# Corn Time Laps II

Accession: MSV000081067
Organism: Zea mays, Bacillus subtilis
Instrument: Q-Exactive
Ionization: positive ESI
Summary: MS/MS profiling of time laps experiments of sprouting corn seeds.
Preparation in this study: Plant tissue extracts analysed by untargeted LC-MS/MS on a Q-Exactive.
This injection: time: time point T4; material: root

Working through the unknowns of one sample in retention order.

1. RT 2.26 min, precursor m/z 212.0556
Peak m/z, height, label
166.050, 100, C8H8NO3+ (loss of CH2O2)
194.045, 77, C9H8NO4+ (loss of H2O)
110.060, 32, C6H8NO+
95.049, 21, C6H7O+
123.044, 15, C7H7O2+ (loss of C2H3NO3)
138.055, 13, C7H8NO2+ (loss of C2H2O3)
122.060, 12, C7H8NO+ (loss of C2H2O4)
151.027, 6, 
149.048, 5, 
Interpretation: [M+H]+ of C9H9NO5, probably DIMBOA, COc1ccc2c(c1)OC(O)C(=O)N2O. Likely class: Benzoxazines.
Structure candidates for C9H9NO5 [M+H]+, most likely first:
DIMBOA, COc1ccc2c(c1)OC(O)C(=O)N2O (80%)
none of these (20%)

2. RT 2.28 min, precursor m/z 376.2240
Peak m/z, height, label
116.071, 100, C5H10NO2+
120.081, 63, C8H10N+
86.096, 61, C5H12N+
233.165, 58, C14H21N2O+
261.160, 19, C15H21N2O2+
263.138, 5, 
208.120, 5, 
199.971, 4, 
75.068, 4, 
Interpretation: [M+H]+ of C20H29N3O4; a weak lead is Leu-Phe-Pro, CC(C)CC(N)C(=O)NC(Cc1ccccc1)C(=O)N1CCCC1C(=O)O or something close to it. Likely class: Carboxylic acids and derivatives.
Structure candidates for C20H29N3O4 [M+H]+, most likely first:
Leu-Phe-Pro, CC(C)CC(N)C(=O)NC(Cc1ccccc1)C(=O)N1CCCC1C(=O)O (25%)
Ile-Phe-Pro, CCC(C)C(N)C(=O)NC(Cc1ccccc1)C(=O)N1CCCC1C(=O)O (9%)
Phe-Leu-Pro, CC(C)CC(NC(=O)C(N)Cc1ccccc1)C(=O)N1CCCC1C(=O)O (4%)
Phe-Ile-Pro, CCC(C)C(NC(=O)C(N)Cc1ccccc1)C(=O)N1CCCC1C(=O)O (4%)
none of these (58%)

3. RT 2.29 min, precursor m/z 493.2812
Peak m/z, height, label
493.280, 100, precursor
265.085, 28, C17H13O3+
155.118, 20, C8H15N2O+
251.070, 12, C16H11O3+
119.049, 10, C8H7O+
464.252, 9, 
229.202, 5, C11H25N4O+
98.097, 5, C6H12N+
214.192, 4, C11H24N3O+
450.241, 4, 
100.075, 3, C5H10NO+
189.082, 2, 
Interpretation: [M+H]+ of C28H36N4O4; a weak lead is O=C1C2c3cc(ccc3OC2c2ccc(O)cc2)C2CC(O)=NCCCN1CCCCNCCCN2 or something close to it. Likely class: 2-arylbenzofuran flavonoids.
Structure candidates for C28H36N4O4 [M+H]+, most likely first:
O=C1C2c3cc(ccc3OC2c2ccc(O)cc2)C2CC(O)=NCCCN1CCCCNCCCN2 (35%)
O=C1CC2NCCCNCCCCN(CCCN1)C(=O)C=Cc1ccc(O)c(c1)Oc1ccc2cc1 (12%)
O=C1CC2NCCCNCCCCN(CCCN1)C(=O)C1c3c(cccc32)OC1c1ccc(O)cc1 (11%)
O=C1CC2NCCCCNCCCN(CCCN1)C(=O)C1c3cc2ccc3OC1c1ccc(O)cc1 (6%)
none of these (36%)

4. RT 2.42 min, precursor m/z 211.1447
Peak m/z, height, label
211.144, 100, precursor
86.097, 41, C5H12N+
98.060, 15, C5H8NO+
80.948, 11, 
183.149, 4, C10H19N2O+ (loss of CO)
138.128, 3, C9H16N+ (loss of C2H3NO2)
193.884, 2, 
180.801, 2, 
139.889, 2, 
82.045, 2, 
Interpretation: [M+H]+ of C11H18N2O2; a weak lead is Cyclo(proline-leucine), CC(C)CC1NC(=O)C2CCCN2C1=O or something close to it. Likely class: Carboxylic acids and derivatives.
Structure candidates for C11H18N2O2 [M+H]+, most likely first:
Cyclo(proline-leucine), CC(C)CC1NC(=O)C2CCCN2C1=O (43%)
none of these (57%)

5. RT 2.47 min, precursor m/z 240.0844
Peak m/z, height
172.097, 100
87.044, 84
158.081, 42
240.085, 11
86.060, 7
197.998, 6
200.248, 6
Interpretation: Ranked ion formulas (unconfirmed): C9H15NNaO5+, score 0.18. By mass alone: 158.081 C7H12NO3+, 87.044 C4H7O2+, 86.060 C4H8NO+.

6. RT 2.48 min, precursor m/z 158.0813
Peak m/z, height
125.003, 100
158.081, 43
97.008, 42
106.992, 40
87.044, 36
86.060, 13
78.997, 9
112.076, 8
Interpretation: Best ion formula, uncertain: C7H12NO3+. Much of the strong signal is not assigned to this ion.

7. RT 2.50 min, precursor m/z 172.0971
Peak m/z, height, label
87.044, 100, C4H7O2+ (loss of C4H7NO)
172.097, 24, precursor
148.977, 15, 
130.966, 10, 
101.060, 4, C5H9O2+ (loss of C3H5NO)
125.961, 3, 
Interpretation: Best ion formula, uncertain: C8H14NO3+. May be an in-source fragment.

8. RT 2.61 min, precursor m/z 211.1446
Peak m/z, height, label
211.144, 100, precursor
86.097, 42, C5H12N+
98.060, 16, C5H8NO+
80.948, 10, 
183.150, 5, C10H19N2O+ (loss of CO)
Interpretation: [M+H]+ of C11H18N2O2; a weak lead is Cyclo(proline-leucine), CC(C)CC1NC(=O)C2CCCN2C1=O or something close to it. Likely class: Carboxylic acids and derivatives.
Structure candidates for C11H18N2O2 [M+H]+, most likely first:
Cyclo(proline-leucine), CC(C)CC1NC(=O)C2CCCN2C1=O (44%)
none of these (56%)

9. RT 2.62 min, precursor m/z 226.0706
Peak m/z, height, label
166.050, 100, C8H8NO3+ (loss of C2H4O2)
138.055, 74, C7H8NO2+ (loss of C3H4O3)
158.081, 57, 
194.045, 19, C9H8NO4+ (loss of CH4O)
208.059, 15, 
110.060, 11, C6H8NO+
95.049, 9, C6H7O+
165.042, 9, 
162.008, 8, 
122.060, 7, C7H8NO+
226.069, 7, precursor
84.960, 6, 
180.065, 6, C9H10NO3+ (loss of CH2O2)
107.105, 5, 
Interpretation: Tentatively HDMBOA, COc1ccc2c(c1)OC(O)C(=O)N2OC (C10H11NO5, [M+H]+).
Structure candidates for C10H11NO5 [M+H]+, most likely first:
HDMBOA, COc1ccc2c(c1)OC(O)C(=O)N2OC (64%)
COC(=O)C(=O)Nc1cc(OC)ccc1O (in silico) (3%)
none of these (33%)

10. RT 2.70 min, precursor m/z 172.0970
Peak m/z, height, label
87.044, 100, C4H7O2+ (loss of C4H7NO)
172.097, 27, precursor
148.977, 22, 
130.967, 10, 
101.060, 7, C5H9O2+ (loss of C3H5NO)
125.961, 5, 
107.950, 4, 
Interpretation: Best ion formula, uncertain: C8H14NO3+. May be an in-source fragment.

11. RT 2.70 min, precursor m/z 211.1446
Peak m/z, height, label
211.144, 100, precursor
86.097, 49, C5H12N+
98.060, 16, C5H8NO+
80.948, 10, 
183.149, 9, C10H19N2O+ (loss of CO)
175.960, 3, 
80.088, 2, 
Interpretation: [M+H]+ of C11H18N2O2; a weak lead is Cyclo(proline-leucine), CC(C)CC1NC(=O)C2CCCN2C1=O or something close to it. Likely class: Carboxylic acids and derivatives.
Structure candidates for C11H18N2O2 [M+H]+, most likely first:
Cyclo(proline-leucine), CC(C)CC1NC(=O)C2CCCN2C1=O (44%)
none of these (56%)

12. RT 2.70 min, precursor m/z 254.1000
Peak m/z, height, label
172.097, 100, C8H14NO3+ (loss of C2H3NaO2)
87.044, 59, C4H7O2+
254.099, 21, precursor
186.113, 8, C9H16NO3+ (loss of CHNaO2)
101.059, 7, C5H9O2+
100.076, 4, 
Interpretation: Tentatively 2-[acetyl(2-acetyloxyethyl)amino]ethyl acetate, CC(=O)OCCN(CCOC(C)=O)C(C)=O (C10H17NO5, [M+Na]+). Likely class: Carboxylic acids and derivatives.
Structure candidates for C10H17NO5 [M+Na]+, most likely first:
2-[acetyl(2-acetyloxyethyl)amino]ethyl acetate, CC(=O)OCCN(CCOC(C)=O)C(C)=O (65%)
none of these (35%)

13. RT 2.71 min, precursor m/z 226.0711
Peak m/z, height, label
166.050, 100, C8H8NO3+ (loss of C2H4O2)
110.060, 13, C6H8NO+
95.049, 12, C6H7O+
158.081, 10, 
138.055, 9, C7H8NO2+ (loss of C3H4O3)
123.044, 9, C7H7O2+
122.060, 8, C7H8NO+
151.026, 4, 
165.042, 3, 
Interpretation: Tentatively HDMBOA, COc1ccc2c(c1)OC(O)C(=O)N2OC (C10H11NO5, [M+H]+).
Structure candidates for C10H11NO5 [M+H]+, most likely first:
HDMBOA, COc1ccc2c(c1)OC(O)C(=O)N2OC (65%)
COC(=O)C(=O)Nc1cc(OC)ccc1O (in silico) (3%)
none of these (32%)

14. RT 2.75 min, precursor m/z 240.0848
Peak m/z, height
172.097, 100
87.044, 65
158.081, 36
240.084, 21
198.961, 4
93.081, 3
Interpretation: By mass alone: 172.097 C8H14NO3+, 158.081 C7H12NO3+, 87.044 C4H7O2+.

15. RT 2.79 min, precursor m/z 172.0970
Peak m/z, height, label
87.044, 100, C4H7O2+ (loss of C4H7NO)
172.097, 30, precursor
148.977, 20, 
130.966, 8, 
101.060, 4, C5H9O2+ (loss of C3H5NO)
125.961, 4, 
89.071, 2, 
86.060, 2, 
Interpretation: Best ion formula, uncertain: C8H14NO3+. A better scan would help confirm this.

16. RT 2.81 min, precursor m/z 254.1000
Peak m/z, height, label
172.097, 100, C8H14NO3+ (loss of C2H3NaO2)
87.044, 60, C4H7O2+
186.113, 13, C9H16NO3+ (loss of CHNaO2)
254.101, 12, precursor
101.060, 6, C5H9O2+
194.080, 4, 
105.953, 3, 
Interpretation: Tentatively 2-[acetyl(2-acetyloxyethyl)amino]ethyl acetate, CC(=O)OCCN(CCOC(C)=O)C(C)=O (C10H17NO5, [M+Na]+). Likely class: Carboxylic acids and derivatives.
Structure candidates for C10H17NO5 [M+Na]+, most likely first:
2-[acetyl(2-acetyloxyethyl)amino]ethyl acetate, CC(=O)OCCN(CCOC(C)=O)C(C)=O (65%)
none of these (35%)

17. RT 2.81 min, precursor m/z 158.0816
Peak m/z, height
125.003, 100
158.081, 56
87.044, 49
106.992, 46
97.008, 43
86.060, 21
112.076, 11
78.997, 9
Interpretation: Best ion formula, uncertain: C7H12NO3+. Much of the strong signal is not assigned to this ion.

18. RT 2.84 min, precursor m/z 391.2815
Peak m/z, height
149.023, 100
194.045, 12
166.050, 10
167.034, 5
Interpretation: Best ion formula, uncertain: C22H40NaO4+.

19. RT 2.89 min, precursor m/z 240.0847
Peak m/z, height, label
172.097, 100, C8H14NO3+ (loss of CHNaO2)
87.044, 91, C4H7O2+
158.082, 44, C7H12NO3+ (loss of C2H3NaO2)
240.084, 19, precursor
180.063, 4, 
86.060, 4, 
178.878, 3, 
Interpretation: Best ion formula, uncertain: C9H15NNaO5+. This ion alone may not settle the call.

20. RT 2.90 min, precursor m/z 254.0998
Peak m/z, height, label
172.097, 100, C8H14NO3+ (loss of C2H3NaO2)
87.044, 62, C4H7O2+
186.113, 24, C9H16NO3+ (loss of CHNaO2)
254.100, 21, precursor
101.060, 14, C5H9O2+
194.078, 8, C8H13NNaO3+ (loss of C2H4O2)
190.916, 4, 
Interpretation: Tentatively 2-[acetyl(2-acetyloxyethyl)amino]ethyl acetate, CC(=O)OCCN(CCOC(C)=O)C(C)=O (C10H17NO5, [M+Na]+). Likely class: Carboxylic acids and derivatives.
Structure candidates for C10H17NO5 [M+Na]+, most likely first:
2-[acetyl(2-acetyloxyethyl)amino]ethyl acetate, CC(=O)OCCN(CCOC(C)=O)C(C)=O (65%)
none of these (35%)

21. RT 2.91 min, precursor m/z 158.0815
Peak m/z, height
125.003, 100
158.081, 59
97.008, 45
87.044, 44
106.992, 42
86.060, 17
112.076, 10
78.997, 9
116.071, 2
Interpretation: Best ion formula, uncertain: C7H12NO3+. Much of the strong signal is not assigned to this ion.

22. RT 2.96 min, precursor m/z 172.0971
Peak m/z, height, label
87.044, 100, C4H7O2+ (loss of C4H7NO)
172.097, 25, precursor
148.977, 15, 
130.967, 7, 
101.060, 3, 
Interpretation: Best ion formula, uncertain: C8H14NO3+. A better scan would help confirm this.

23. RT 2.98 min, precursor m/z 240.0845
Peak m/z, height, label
172.097, 100, C8H14NO3+ (loss of CHNaO2)
87.044, 91, C4H7O2+
158.082, 35, C7H12NO3+ (loss of C2H3NaO2)
240.084, 20, precursor
195.123, 4, 
86.060, 3, 
180.065, 3, 
230.058, 3, 
83.916, 3, 
75.881, 3, 
Interpretation: Best ion formula, uncertain: C9H15NNaO5+. This ion alone may not settle the call.

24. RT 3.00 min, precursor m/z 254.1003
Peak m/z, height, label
172.097, 100, C8H14NO3+ (loss of C2H3NaO2)
87.044, 56, C4H7O2+
186.112, 27, C9H16NO3+ (loss of CHNaO2)
254.100, 14, precursor
194.079, 7, C8H13NNaO3+ (loss of C2H4O2)
101.060, 6, C5H9O2+
158.080, 4, 
86.060, 4, 
88.948, 3, 
Interpretation: Tentatively 2-[acetyl(2-acetyloxyethyl)amino]ethyl acetate, CC(=O)OCCN(CCOC(C)=O)C(C)=O (C10H17NO5, [M+Na]+). Likely class: Carboxylic acids and derivatives.
Structure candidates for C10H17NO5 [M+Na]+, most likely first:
2-[acetyl(2-acetyloxyethyl)amino]ethyl acetate, CC(=O)OCCN(CCOC(C)=O)C(C)=O (65%)
none of these (35%)

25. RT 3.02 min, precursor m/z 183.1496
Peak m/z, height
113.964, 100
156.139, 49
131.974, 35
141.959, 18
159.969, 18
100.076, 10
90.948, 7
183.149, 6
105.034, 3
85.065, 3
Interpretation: The ion is C10H19N2O+. A better scan would help confirm this. Much of the strong signal is not assigned to this ion.

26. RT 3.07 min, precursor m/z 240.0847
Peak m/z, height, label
172.097, 100, C8H14NO3+ (loss of CHNaO2)
87.044, 66, C4H7O2+
158.081, 40, C7H12NO3+ (loss of C2H3NaO2)
240.084, 21, precursor
174.204, 3, 
150.082, 3, 
Interpretation: Best ion formula, uncertain: C9H15NNaO5+. This ion alone may not settle the call.

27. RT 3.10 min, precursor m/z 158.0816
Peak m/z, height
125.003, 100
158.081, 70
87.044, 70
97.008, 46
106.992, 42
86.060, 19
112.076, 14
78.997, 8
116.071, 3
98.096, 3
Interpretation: Best ion formula, uncertain: C7H12NO3+.

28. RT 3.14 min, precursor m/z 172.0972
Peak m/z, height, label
87.044, 100, C4H7O2+ (loss of C4H7NO)
172.097, 22, precursor
148.977, 13, 
130.967, 8, 
101.060, 3, 
107.951, 3, 
Interpretation: Best ion formula, uncertain: C8H14NO3+. A better scan would help confirm this.

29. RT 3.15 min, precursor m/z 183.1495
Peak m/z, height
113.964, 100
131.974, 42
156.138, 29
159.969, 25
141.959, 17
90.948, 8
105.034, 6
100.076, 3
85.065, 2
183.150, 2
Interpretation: The ion is C10H19N2O+. A better scan would help confirm this. Much of the strong signal is not assigned to this ion.
